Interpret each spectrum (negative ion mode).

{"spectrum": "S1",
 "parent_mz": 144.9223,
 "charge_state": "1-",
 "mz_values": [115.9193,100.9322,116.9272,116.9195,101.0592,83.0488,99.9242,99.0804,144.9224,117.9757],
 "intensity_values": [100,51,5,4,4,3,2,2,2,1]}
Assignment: Likely inorganic or metal-containing ion. Confidence 0.80. RT 10.7 min. Energy setting: 21.5.

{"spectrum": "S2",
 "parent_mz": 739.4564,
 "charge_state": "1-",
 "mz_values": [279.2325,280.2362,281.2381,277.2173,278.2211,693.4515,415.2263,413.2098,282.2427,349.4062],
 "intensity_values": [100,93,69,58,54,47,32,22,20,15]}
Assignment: Ion formula C40H68O10P-; adduct and structure open. RT 10.7 min. Energy setting: 21.5.

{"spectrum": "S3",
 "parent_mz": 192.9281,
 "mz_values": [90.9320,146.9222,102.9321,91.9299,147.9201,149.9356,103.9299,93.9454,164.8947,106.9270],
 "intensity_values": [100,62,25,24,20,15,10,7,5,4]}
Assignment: Likely inorganic or metal-containing ion. Confidence 0.80. RT 10.7 min. Energy setting: 21.5.

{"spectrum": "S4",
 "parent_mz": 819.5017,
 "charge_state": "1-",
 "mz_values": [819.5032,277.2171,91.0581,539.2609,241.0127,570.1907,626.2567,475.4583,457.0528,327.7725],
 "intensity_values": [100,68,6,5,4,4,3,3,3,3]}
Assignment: A weak lead: PI 33:2, C42H77O13P, [M-H]-. Confidence 0.62. RT 10.7 min. Energy setting: 21.5.
Peaks:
241.0127 C6H10O8P-
277.2171 C18H29O2-
539.2609 C24H44O11P-
819.5032 precursor

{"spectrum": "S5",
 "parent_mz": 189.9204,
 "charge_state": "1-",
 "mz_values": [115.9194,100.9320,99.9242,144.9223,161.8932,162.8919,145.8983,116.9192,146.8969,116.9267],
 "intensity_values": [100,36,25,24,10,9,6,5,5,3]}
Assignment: Likely inorganic or metal-containing ion. Confidence 0.80. RT 10.7 min. Energy setting: 21.5.

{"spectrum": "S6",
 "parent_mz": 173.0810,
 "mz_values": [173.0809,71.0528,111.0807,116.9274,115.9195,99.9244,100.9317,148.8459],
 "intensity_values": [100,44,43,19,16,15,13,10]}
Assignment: Likely inorganic or metal-containing ion. This scan alone may not settle the call. Confidence 0.78. RT 10.7 min. Energy setting: 21.5.

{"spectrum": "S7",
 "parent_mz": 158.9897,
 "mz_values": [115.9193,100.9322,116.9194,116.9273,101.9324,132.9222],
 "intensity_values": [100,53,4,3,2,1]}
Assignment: Likely inorganic or metal-containing ion. Confidence 0.80. The spectrum may be mixed. RT 10.7 min. Energy setting: 21.5.

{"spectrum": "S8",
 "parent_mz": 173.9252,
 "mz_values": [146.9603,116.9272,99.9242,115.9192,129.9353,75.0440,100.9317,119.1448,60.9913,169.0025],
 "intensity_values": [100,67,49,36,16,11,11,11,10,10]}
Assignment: Likely inorganic or metal-containing ion. Confidence 0.80. RT 10.7 min. Energy setting: 21.5.

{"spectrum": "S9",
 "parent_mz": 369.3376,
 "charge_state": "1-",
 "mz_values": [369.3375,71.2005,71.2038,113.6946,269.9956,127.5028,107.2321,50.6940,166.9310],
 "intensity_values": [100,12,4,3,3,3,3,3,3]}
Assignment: Tentative composition C23H45O3-. This scan alone may not settle the call. RT 10.8 min. Energy setting: 21.5.

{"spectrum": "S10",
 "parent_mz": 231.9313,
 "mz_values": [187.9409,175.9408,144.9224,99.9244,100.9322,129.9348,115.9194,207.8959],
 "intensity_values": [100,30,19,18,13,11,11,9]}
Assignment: Likely inorganic or metal-containing ion. Confidence 0.80. RT 10.8 min. Energy setting: 21.5.

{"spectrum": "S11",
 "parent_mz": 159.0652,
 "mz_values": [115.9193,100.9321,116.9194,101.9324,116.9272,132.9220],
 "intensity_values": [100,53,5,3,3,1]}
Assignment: Likely inorganic or metal-containing ion. Confidence 0.80. The spectrum may be mixed. RT 10.8 min. Energy setting: 21.5.

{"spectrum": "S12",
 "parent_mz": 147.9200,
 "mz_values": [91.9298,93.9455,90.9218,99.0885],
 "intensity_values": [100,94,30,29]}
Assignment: Likely inorganic or metal-containing ion. Confidence 0.80. RT 10.8 min. Energy setting: 21.5.

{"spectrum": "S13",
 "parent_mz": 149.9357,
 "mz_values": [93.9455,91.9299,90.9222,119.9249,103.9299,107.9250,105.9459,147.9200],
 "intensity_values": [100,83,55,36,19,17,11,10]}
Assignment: Likely inorganic or metal-containing ion. Confidence 0.80. RT 10.8 min. Energy setting: 21.5.

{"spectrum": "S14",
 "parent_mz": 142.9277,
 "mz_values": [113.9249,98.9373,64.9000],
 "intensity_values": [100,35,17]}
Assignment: Likely inorganic or metal-containing ion. This scan alone may not settle the call. Confidence 0.78. RT 10.8 min. Energy setting: 21.5.

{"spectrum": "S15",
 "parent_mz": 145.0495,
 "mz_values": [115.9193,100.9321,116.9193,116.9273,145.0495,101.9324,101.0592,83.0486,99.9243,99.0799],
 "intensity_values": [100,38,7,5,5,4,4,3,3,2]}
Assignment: Likely inorganic or metal-containing ion. Confidence 0.80. The spectrum may be mixed. RT 10.8 min. Energy setting: 21.5.

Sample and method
Species: Solanum lycopersicum
Mass spectrometer: Thermo Q Exactive Plus Orbitrap
Preparation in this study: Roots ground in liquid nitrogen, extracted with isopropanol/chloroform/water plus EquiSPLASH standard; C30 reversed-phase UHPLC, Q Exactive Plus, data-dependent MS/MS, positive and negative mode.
Method: C30 reversed phase, negative mode
Strain: Moneymaker
Extract: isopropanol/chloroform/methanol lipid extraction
Treatment: hypoxia (48 h waterlogging)
Material: roots
Study: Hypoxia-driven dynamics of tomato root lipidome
